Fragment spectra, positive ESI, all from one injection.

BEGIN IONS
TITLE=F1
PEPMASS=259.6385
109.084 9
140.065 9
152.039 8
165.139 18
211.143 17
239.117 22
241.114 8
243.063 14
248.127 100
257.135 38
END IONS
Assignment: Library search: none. No formula scored well. tR 3.3 min.

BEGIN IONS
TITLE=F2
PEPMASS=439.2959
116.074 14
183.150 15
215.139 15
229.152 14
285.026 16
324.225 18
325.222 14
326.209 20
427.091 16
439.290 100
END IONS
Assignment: C22H39N4O5+; most likely C22H38N4O5 as [M+H]+. No structure assigned. Likely class: Polypeptides. A better scan would help confirm this. tR 4.1 min.
Ranked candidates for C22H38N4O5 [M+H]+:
  CCC(C)C(N)C(=O)N1CCCC1C(=O)NC(CC(C)C)C(=O)N1CCCC1C(=O)O (in silico) 0.06
  CC(C)CC(N)C(=O)N1CCCC1C(=O)NC(CC(C)C)C(=O)N1CCCC1C(=O)O (in silico) 0.05
  CCC(C)C(NC(=O)C1CCCN1C(=O)C(N)CC(C)C)C(=O)N1CCCC1C(=O)O (in silico) 0.03
  none of these 0.86
Peak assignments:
  439.290 = C22H39N4O5+ precursor
  325.222 = C16H29N4O3+
  324.225 = C17H30N3O3+
  229.152 = C11H21N2O3+
  215.139 = C10H19N2O3+
  183.150 = C10H19N2O+

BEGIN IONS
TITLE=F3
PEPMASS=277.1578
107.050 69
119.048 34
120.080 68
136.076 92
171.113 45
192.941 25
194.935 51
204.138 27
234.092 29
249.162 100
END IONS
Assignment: Ion formula C15H21N2O3+; adduct and structure open. A better scan would help confirm this. tR 3.5 min.

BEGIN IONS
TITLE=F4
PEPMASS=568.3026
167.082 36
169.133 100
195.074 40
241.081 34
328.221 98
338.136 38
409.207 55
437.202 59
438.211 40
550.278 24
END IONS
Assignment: Ion formula probably C26H42N5O9+. A better scan would help confirm this. tR 4.1 min.
Peak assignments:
  338.136 = C15H20N3O6+
  241.081 = C10H13N2O5+
  169.133 = C9H17N2O+
  167.082 = C8H11N2O2+

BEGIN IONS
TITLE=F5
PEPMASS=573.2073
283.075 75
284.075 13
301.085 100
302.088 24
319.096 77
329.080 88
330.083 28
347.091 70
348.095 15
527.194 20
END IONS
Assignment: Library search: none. No formula scored well. Neutral losses: CH2O2 to 527.194. tR 3.8 min.

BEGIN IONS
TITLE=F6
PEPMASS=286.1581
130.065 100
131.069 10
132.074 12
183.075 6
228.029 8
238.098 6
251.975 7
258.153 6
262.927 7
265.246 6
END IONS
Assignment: C16H20N3O2+; most likely C16H19N3O2 as [M+H]+. No structure assigned. A better scan would help confirm this. tR 4.3 min.
Peak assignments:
  238.098 = C14H12N3O+
  130.065 = C9H8N+

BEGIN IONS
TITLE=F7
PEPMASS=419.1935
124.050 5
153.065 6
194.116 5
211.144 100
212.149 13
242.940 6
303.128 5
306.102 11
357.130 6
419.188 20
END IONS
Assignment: C18H28N4NaO6+; most likely C18H28N4O6 as [M+Na]+. No structure assigned. This ion alone may not settle the call. tR 3.3 min.

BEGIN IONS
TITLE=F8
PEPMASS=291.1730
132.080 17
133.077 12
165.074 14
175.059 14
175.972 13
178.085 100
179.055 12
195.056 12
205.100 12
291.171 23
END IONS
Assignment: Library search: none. Formula candidates: C16H23N2O3+ 0.11. tR 4.3 min.

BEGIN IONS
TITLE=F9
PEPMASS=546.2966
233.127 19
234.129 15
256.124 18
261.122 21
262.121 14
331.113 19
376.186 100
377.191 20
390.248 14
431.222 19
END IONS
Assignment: C27H40N5O7+; most likely C27H39N5O7 as [M+H]+. No structure assigned. Likely class: Polypeptides. A better scan would help confirm this. tR 3.4 min.
Peak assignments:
  256.124 = C6H18N5O6+
  234.129 = C17H16N+
  233.127 = C13H17N2O2+

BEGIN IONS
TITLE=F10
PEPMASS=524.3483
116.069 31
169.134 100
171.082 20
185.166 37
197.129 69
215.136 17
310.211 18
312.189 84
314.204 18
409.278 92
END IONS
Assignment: Ion formula probably C26H46N5O6+. tR 4.0 min.
Ranked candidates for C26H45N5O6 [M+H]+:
  CC(C)CC(NC(=O)C(N)C(C)C)C(=O)N1CCCC1C(=O)NC(C(=O)N1CCCC1C(=O)O)C(C)C 0.12
  CCC(C)C(N)C(=O)NC(C(=O)N1CCCC1C(=O)NC(C(=O)N1CCCC1C(=O)O)C(C)C)C(C)C (in silico) 0.05
  none of these 0.83
Peak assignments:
  409.278 = C21H37N4O4+
  197.129 = C10H17N2O2+
  185.166 = C10H21N2O+
  169.134 = C9H17N2O+

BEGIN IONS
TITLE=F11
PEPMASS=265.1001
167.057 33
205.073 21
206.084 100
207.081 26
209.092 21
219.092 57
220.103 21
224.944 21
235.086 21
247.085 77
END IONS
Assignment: Ion formula probably C16H13N2O2+. tR 4.2 min.

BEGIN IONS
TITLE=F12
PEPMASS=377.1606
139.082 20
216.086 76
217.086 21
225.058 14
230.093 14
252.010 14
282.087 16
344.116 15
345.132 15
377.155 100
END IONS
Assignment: [M+H]+ of C16H20N6O5; best candidate, uncertain: COC(=O)NC(CCc1c(C)nc2n(C)c3nc[nH]c3c(=O)n12)C(=O)OC. A better scan would help confirm this. tR 3.5 min.
Ranked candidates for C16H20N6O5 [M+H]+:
  COC(=O)NC(CCc1c(C)nc2n(C)c3nc[nH]c3c(=O)n12)C(=O)OC 0.62
  none of these 0.38
Peak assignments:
  377.155 = C16H21N6O5+ precursor
  345.132 = C15H17N6O4+
  282.087 = C15H12N3O3+
  230.093 = C12H12N3O2+

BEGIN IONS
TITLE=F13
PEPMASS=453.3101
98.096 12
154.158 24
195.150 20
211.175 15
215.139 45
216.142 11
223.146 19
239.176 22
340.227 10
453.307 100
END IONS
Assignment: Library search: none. No formula scored well. Fragments with one fitting formula: 154.158 C10H20N+, 98.096 C6H12N+. tR 4.3 min.

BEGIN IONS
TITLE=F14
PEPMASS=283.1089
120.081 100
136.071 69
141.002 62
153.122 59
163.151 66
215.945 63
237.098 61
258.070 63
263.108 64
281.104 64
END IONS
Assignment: Ion formula probably C16H15N2O3+. A better scan would help confirm this. tR 3.1 min.

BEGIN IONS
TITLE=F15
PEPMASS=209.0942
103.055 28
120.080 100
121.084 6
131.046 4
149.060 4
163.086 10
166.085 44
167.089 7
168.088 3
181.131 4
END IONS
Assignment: Likely N-carbamoylphenylalanine, NC(=O)NC(Cc1ccccc1)C(=O)O (C10H12N2O3, [M+H]+). Likely class: Carboxylic acids and derivatives. tR 3.0 min.
Ranked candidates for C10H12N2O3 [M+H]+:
  N-carbamoylphenylalanine, NC(=O)NC(Cc1ccccc1)C(=O)O 0.72
  none of these 0.28
Peak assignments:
  166.085 = C9H12NO2+
  163.086 = C9H11N2O+
  149.060 = C9H9O2+ (piece *C(Cc1ccccc1)C(=O)O)
  120.080 = C8H10N+ phenylalanine immonium
  103.055 = C8H7+

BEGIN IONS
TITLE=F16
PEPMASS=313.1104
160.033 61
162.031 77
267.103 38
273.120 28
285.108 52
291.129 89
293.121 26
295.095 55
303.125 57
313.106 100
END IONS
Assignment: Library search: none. No formula scored well. Neutral losses: CH2O2 to 267.103. tR 3.1 min.

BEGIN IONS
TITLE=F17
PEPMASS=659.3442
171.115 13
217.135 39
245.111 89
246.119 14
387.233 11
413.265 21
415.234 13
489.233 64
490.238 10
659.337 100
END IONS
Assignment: Tentatively CC(NC(=O)C(N)C(C)C)C(=O)N1CCCC1C(=O)NC(Cc1ccccc1)C(=O)N1CCCC1C(=O)NC(CCC(=O)O)C(=O)O or a related isomer (C32H46N6O9, [M+H]+). Likely class: Carboxylic acids and derivatives. A better scan would help confirm this. tR 3.8 min.
Ranked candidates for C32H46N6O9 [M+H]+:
  CC(NC(=O)C(N)C(C)C)C(=O)N1CCCC1C(=O)NC(Cc1ccccc1)C(=O)N1CCCC1C(=O)NC(CCC(=O)O)C(=O)O 0.60
  none of these 0.40
Peak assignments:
  659.337 = C32H47N6O9+ precursor
  246.119 = C8H16N5O4+
  217.135 = C13H17N2O+
  171.115 = C13H15+

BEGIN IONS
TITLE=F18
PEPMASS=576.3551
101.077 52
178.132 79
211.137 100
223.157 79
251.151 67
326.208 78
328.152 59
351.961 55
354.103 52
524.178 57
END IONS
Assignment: C28H46N7O6+; most likely C28H45N7O6 as [M+H]+. No structure assigned. Likely class: Polypeptides. A better scan would help confirm this. tR 3.8 min.
Ranked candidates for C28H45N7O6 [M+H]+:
  CC(C)CC(NC(=O)C1CCCN1C(=O)C(CC(C)C)NC(=O)C(N)Cc1cnc[nH]1)C(=O)N1CCCC1C(=O)O 0.30
  CCC(C)C(NC(=O)C1CCCN1C(=O)C(NC(=O)C(N)Cc1cnc[nH]1)C(C)CC)C(=O)N1CCCC1C(=O)O (in silico) 0.03
  CCC(C)C(NC(=O)C(N)Cc1cnc[nH]1)C(=O)N1CCCC1C(=O)NC(CC(C)C)C(=O)N1CCCC1C(=O)O (in silico) 0.03
  none of these 0.64
Peak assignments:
  178.132 = C10H16N3+

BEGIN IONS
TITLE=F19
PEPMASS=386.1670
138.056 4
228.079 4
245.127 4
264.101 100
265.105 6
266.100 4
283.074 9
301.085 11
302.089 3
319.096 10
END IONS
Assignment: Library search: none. No formula scored well. tR 3.8 min.

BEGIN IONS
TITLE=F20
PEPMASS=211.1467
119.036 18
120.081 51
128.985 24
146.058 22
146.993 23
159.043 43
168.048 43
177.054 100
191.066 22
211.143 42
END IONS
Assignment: Ion formula probably C11H19N2O2+. A better scan would help confirm this. Much of the strong signal is not assigned to this ion. tR 3.0 min.

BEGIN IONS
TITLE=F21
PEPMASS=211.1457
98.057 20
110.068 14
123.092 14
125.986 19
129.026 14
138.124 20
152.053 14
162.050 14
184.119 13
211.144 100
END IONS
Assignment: Ion formula probably C11H19N2O2+. A better scan would help confirm this. Much of the strong signal is not assigned to this ion. tR 3.7 min.

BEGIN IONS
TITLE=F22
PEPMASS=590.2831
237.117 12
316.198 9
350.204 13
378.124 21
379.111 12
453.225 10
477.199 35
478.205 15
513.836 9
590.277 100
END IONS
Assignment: Ion formula probably C26H41N5NaO9+. This ion alone may not settle the call. tR 4.1 min.
Peak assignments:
  590.277 = C26H41N5NaO9+ precursor
  237.117 = C7H17N4O5+

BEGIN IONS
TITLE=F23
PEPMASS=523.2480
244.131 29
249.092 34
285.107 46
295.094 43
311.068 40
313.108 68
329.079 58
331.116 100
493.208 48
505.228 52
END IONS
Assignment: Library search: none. No formula scored well. tR 3.1 min.

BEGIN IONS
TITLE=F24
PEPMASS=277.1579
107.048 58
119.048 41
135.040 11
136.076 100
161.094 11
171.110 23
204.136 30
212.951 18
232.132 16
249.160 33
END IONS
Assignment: C15H21N2O3+; most likely C15H20N2O3 as [M+H]+. No structure assigned. tR 3.1 min.
Ranked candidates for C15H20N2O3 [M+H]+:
  Cyclo(Tyr-Leu), CC(C)CC1NC(=O)C(Cc2ccc(O)cc2)NC1=O 0.06
  CCC(C)C1NC(=O)C(Cc2ccc(O)cc2)NC1=O 0.05
  none of these 0.89
Peak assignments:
  249.160 = C14H21N2O2+
  232.132 = C14H18NO2+
  204.136 = C13H18NO+
  161.094 = C6H13N2O3+
  136.076 = C8H10NO+
  119.048 = C8H7O+
  107.048 = C7H7O+

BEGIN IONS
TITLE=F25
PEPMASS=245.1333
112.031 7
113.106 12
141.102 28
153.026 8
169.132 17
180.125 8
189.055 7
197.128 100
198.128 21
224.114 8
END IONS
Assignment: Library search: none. Formula candidates: C11H21N2O2S+ 0.09. Neutral losses: CH4S to 197.128. Fragments with one fitting formula: 113.106 C6H13N2+. tR 4.2 min.

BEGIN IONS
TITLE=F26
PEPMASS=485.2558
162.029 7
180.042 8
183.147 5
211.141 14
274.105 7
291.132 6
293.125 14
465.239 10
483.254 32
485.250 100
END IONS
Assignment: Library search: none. No formula scored well. tR 3.3 min.

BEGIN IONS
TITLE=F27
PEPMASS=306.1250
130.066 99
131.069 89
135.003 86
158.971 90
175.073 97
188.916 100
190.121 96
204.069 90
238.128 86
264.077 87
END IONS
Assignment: Ion formula C16H17N3NaO2+; adduct and structure open. This ion alone may not settle the call. tR 4.0 min.

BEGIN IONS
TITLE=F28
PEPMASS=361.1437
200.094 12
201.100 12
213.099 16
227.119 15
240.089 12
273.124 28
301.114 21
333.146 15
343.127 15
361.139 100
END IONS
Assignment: Ion formula probably C18H21N2O6+. A better scan would help confirm this. tR 3.8 min.
Peak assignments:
  361.139 = C18H21N2O6+ precursor
  343.127 = C18H19N2O5+
  333.146 = C17H21N2O5+
  301.114 = C16H17N2O4+
  273.124 = C15H17N2O3+
  227.119 = C14H15N2O+

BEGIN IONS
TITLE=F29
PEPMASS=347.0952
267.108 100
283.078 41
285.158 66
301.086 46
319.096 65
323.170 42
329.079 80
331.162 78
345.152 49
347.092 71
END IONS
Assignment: Ion formula probably C21H15O5+. A better scan would help confirm this. Much of the strong signal is not assigned to this ion. tR 3.6 min.

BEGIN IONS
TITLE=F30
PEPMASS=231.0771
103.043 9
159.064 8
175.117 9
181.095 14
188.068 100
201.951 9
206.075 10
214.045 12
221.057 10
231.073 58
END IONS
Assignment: Likely N-carbamoylphenylalanine, NC(=O)NC(Cc1ccccc1)C(=O)O (C10H12N2O3, [M+Na]+). Likely class: Carboxylic acids and derivatives. This ion alone may not settle the call. tR 3.0 min.
Peak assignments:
  231.073 = C10H12N2NaO3+ precursor
  214.045 = C10H9NNaO3+
  188.068 = C9H11NNaO2+

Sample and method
Sample origin: Streptococcus sp. C150
Acquired on: maXis
Preparation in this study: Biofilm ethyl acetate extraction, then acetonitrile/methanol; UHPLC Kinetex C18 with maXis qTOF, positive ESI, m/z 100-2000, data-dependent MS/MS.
Material: biofilm extract
Study: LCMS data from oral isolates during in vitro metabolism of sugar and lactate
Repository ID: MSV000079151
